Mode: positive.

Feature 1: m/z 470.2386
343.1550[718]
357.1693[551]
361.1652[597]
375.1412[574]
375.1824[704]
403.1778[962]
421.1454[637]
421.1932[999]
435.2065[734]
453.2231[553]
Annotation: Ion C23H36NO9+, likely [M+NH4]+ of C23H32O9; structure open. Eluted at 436 s.

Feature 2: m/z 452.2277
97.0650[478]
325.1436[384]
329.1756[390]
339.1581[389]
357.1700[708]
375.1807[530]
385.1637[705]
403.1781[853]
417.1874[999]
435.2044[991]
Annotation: Ion C23H34NO8+, likely [M+NH4]+ of C23H30O8; structure open. Estimated probability 0.86. Eluted at 439 s.
Annotated peaks: 385.1637 = C22H25O6+ (loss of CH9NO2); 375.1807 = C21H27O6+ (loss of C2H7NO2); 357.1700 = C21H25O5+ (loss of C2H9NO3); 339.1581 = C21H23O4+; 329.1756 = C20H25O4+; 325.1436 = C20H21O4+; 97.0650 = C6H9O+

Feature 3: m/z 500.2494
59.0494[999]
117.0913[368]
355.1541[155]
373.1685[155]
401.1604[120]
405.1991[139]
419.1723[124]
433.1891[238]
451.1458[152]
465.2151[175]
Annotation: Tentative composition C24H38NO10+. A better scan would help confirm this. Estimated probability 0.74. Eluted at 441 s.
Annotated peaks: 419.1723 = C22H27O8+ (loss of C2H11NO2); 405.1991 = C18H31NO9+•; 401.1604 = C22H25O7+ (loss of C2H13NO3); 355.1541 = C21H23O5+; 117.0913 = C6H13O2+; 59.0494 = C3H7O+

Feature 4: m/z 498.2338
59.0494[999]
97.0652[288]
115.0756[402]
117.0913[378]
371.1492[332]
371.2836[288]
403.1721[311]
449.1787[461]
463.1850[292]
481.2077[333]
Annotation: Tentative composition C24H36NO10+. Estimated probability 0.56. Eluted at 444 s.
Annotated peaks: 481.2077 = C24H33O10+ (loss of NH3); 371.1492 = C21H23O6+; 117.0913 = C6H13O2+; 115.0756 = C6H11O2+; 97.0652 = C6H9O+; 59.0494 = C3H7O+

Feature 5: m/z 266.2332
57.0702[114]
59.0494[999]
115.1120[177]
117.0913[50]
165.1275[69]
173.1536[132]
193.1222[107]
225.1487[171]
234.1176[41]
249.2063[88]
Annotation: Tentatively Tri(propylene glycol) butyl ether, CCCCOCC(C)OCC(C)OCC(C)O or a related isomer (C13H28O4, [M+NH4]+). Likely class: Organooxygen compounds. Estimated probability 0.54. Eluted at 444 s.
Annotated peaks: 249.2063 = C13H29O4+ (loss of NH3); 173.1536 = C10H21O2+ (loss of C3H11NO2); 117.0913 = C6H13O2+; 115.1120 = C7H15O+; 59.0494 = C3H7O+; 57.0702 = C4H9+
Ranked candidates for C13H28O4 [M+NH4]+: Tri(propylene glycol) butyl ether, CCCCOCC(C)OCC(C)OCC(C)O 36%; 3-[3-(3-butoxypropoxy)propoxy]propan-1-ol, CCCCOCCCOCCCOCCCO 14%; other 50%

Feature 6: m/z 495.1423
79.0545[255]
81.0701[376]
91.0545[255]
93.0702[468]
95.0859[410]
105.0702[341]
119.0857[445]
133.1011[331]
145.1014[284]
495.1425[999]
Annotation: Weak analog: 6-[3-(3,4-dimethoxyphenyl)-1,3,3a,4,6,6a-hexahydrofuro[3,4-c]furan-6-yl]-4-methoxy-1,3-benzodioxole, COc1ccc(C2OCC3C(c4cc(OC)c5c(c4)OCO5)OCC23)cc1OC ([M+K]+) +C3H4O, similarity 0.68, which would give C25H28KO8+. Formula candidates: C23H28O10P+ (score 0.24, explains 100%); C30H23O7+ (score 0.08, explains 96%). Low-mass fragments fit 145.1014 C11H13+, 133.1011 C10H13+, 119.0857 C9H11+, 105.0702 C8H9+, 95.0859 C7H11+, 93.0702 C7H9+, 91.0545 C7H7+, 81.0701 C6H9+, 79.0545 C6H7+. Eluted at 448 s.

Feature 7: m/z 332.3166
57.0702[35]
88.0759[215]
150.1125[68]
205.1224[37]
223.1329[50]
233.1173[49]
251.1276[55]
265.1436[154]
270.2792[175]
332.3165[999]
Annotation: Ion C19H42NO3+, likely [M+H]+ of C19H41NO3; structure open. Estimated probability 0.84. Eluted at 451 s.
Annotated peaks: 332.3165 = C19H42NO3+ precursor; 270.2792 = C17H36NO+ (loss of C2H6O2); 150.1125 = C6H16NO3+; 88.0759 = C4H10NO+; 57.0702 = C4H9+

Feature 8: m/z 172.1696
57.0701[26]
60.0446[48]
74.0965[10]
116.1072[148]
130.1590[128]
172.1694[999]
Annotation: [M+H]+ of C10H21NO, probably N,N-Dibutylacetamide, CCCCN(CCCC)C(C)=O. Estimated probability 0.71. Eluted at 451 s.
Annotated peaks: 172.1694 = C10H22NO+ precursor; 130.1590 = C8H20N+ (loss of C2H2O); 116.1072 = C6H14NO+ from *N(CCCC)C(C)=O; 74.0965 = C4H12N+ (loss of C6H10O); 60.0446 = C2H6NO+; 57.0701 = C4H9+ from *CCCC
Ranked candidates for C10H21NO [M+H]+: N,N-Dibutylacetamide, CCCCN(CCCC)C(C)=O 71%; other 29%

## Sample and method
Listed for the study as a whole: environmental samples, Synechococcus
MS platform: Q Exactive
Study design: An interlaboratory ring trial of non-targeted LC-MS/MS for dissolved organic matter. Seawater DOM extract was mixed with different proportions of Synechococcus algal extract and compared with an algae-only sample and a process blank with standards.
Material: marine DOM extract only
Method: positive mode, Q Exactive, MS2 DDA
Project: DOM LCMS Interlab Ring Trial - Lab 2
Keywords: Interlab DOM LCMS ring trial
MassIVE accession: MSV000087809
